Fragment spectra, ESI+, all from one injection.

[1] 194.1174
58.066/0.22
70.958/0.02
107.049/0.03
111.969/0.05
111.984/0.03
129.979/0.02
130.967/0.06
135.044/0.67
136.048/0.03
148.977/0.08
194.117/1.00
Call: Tentatively (4-carboxyphenyl)methyl-trimethylazanium, C[N+](C)(C)Cc1ccc(C(=O)O)cc1 or a related isomer (C11H16NO2, [M]+). Estimated probability 0.52. RT 546 s.
Structure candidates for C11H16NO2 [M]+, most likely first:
- 34% (4-carboxyphenyl)methyl-trimethylazanium, C[N+](C)(C)Cc1ccc(C(=O)O)cc1
- 6% (3-carboxyphenyl)methyl-trimethylazanium, C[N+](C)(C)Cc1cccc(C(=O)O)c1
- 60% something else
Peaks:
- 194.117 = precursor
- 135.044 = C8H7O2+
- 107.049 = C7H7O+
- 58.066 = C3H8N+

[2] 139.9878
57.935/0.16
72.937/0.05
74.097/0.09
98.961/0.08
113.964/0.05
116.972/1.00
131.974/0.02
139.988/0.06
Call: Likely inorganic or metal-containing ion. Estimated probability 0.80. RT 547 s.

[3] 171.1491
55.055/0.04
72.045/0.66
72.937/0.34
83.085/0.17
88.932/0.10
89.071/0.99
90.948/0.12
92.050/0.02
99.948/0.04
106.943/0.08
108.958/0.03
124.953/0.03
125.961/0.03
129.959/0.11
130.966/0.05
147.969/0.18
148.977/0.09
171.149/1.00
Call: Tentatively 3-Cyclohexyl-1,1-dimethylurea, CN(C)C(=O)NC1CCCCC1 (C9H18N2O, [M+H]+). Estimated probability 0.58. RT 550 s.
Structure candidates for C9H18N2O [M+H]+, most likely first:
- 58% 3-Cyclohexyl-1,1-dimethylurea, CN(C)C(=O)NC1CCCCC1
- 42% something else
Peaks:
- 171.149 = precursor
- 89.071 = C3H9N2O+
- 83.085 = C6H11+
- 72.045 = C3H6NO+
- 55.055 = C4H7+

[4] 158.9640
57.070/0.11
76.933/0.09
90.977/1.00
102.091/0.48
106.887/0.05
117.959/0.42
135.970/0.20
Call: Likely inorganic or metal-containing ion. This scan alone may not settle the call. Estimated probability 0.78. RT 552 s.

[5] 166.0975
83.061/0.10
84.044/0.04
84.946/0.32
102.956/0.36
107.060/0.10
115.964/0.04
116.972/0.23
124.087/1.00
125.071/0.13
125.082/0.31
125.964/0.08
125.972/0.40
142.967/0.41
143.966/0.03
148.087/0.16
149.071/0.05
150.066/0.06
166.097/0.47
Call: C8H12N3O+; most likely C8H11N3O as [M+H]+. No structure assigned. RT 552 s.

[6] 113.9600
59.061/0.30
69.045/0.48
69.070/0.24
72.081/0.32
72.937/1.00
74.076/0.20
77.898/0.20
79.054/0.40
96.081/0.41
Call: Likely inorganic or metal-containing ion. This scan alone may not settle the call. Estimated probability 0.74. RT 553 s.

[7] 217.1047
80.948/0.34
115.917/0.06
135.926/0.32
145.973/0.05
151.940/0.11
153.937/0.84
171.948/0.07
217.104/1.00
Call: Likely inorganic or metal-containing ion. Estimated probability 0.80. RT 555 s.

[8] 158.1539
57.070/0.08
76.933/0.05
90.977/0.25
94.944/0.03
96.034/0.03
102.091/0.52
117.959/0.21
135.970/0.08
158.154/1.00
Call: C9H20NO+; most likely C9H19NO as [M+H]+. No structure assigned. Estimated probability 0.77. RT 560 s.
Peaks:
- 158.154 = precursor
- 102.091 = C5H12NO+
- 57.070 = C4H9+

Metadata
Instrument: Q Exactive
Run type: blank
Title: Fecal characterization test dataset
